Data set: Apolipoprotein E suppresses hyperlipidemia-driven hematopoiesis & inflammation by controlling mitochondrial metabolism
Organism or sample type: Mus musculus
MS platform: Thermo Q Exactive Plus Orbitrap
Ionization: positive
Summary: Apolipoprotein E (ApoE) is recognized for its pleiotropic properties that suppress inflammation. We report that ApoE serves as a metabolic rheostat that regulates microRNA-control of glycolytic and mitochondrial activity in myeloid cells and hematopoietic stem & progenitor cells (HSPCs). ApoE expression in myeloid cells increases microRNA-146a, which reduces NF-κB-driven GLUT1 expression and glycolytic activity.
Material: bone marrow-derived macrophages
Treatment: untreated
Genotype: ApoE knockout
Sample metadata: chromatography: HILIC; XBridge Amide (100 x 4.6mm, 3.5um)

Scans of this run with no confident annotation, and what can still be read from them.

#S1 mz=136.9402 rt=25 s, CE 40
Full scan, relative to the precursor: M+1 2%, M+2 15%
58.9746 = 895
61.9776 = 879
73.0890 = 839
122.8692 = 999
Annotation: Reads as inorganic or metal-containing ion.

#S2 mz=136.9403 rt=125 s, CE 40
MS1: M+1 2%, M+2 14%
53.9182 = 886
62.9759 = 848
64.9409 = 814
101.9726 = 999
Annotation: Reads as inorganic or metal-containing ion.

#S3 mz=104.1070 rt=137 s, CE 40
58.0654 = 885 (C3H8N+ (C2H6O lost))
60.0810 = 118 (C3H10N+ (C2H4O lost))
69.0334 = 95
71.8950 = 100
86.0597 = 129
87.0441 = 373
104.1071 = 999 (C5H14NO+ (precursor))
Annotation: Likely Choline, C[N+](C)(C)CCO or a close isomer (C5H14NO, [M]+). Likely class: Organonitrogen compounds. The spectrum may be mixed.
Ranked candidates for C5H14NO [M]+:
Choline, C[N+](C)(C)CCO (0.47)
not listed (0.53)

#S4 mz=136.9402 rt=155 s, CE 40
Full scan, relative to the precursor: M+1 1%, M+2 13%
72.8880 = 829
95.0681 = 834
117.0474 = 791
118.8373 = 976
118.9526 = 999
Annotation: Reads as inorganic or metal-containing ion.

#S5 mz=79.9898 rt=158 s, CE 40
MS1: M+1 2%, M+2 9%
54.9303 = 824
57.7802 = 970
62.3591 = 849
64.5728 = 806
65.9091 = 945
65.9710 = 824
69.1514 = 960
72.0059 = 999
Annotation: Reads as inorganic or metal-containing ion.

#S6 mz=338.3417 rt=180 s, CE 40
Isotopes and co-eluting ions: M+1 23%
55.0546 = 381 (C4H7+)
57.0702 = 642 (C4H9+)
67.0545 = 230 (C5H7+)
69.0700 = 999 (C5H9+)
71.0856 = 453 (C5H11+)
81.0700 = 519 (C6H9+)
83.0856 = 963 (C6H11+)
85.1012 = 196 (C6H13+)
93.0699 = 225 (C7H9+)
95.0855 = 511 (C7H11+)
97.0649 = 208 (C6H9O+)
97.1013 = 791 (C7H13+)
100.0757 = 249 (C5H10NO+)
107.0857 = 260 (C8H11+)
109.1012 = 292 (C8H13+)
111.1168 = 210 (C8H15+)
121.1011 = 294 (C9H13+)
135.1169 = 302 (C10H15+)
Annotation: Ion C22H44NO+, likely [M+H]+ of C22H43NO; structure open.

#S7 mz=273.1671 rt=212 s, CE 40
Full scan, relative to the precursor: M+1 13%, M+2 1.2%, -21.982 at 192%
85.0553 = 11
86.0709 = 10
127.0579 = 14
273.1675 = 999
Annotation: Ion formula C12H26NaO5+; adduct and structure open. Another ion of the same compound would help confirm this.

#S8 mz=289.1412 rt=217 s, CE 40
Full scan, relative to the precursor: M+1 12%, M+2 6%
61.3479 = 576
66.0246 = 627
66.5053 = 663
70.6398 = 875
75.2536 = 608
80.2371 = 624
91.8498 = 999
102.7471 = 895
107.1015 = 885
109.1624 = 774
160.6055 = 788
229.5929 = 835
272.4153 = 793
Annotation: Ion formula C12H26KO5+; adduct and structure open. Another ion of the same compound would help confirm this. Much of the strong signal is not assigned to this ion.
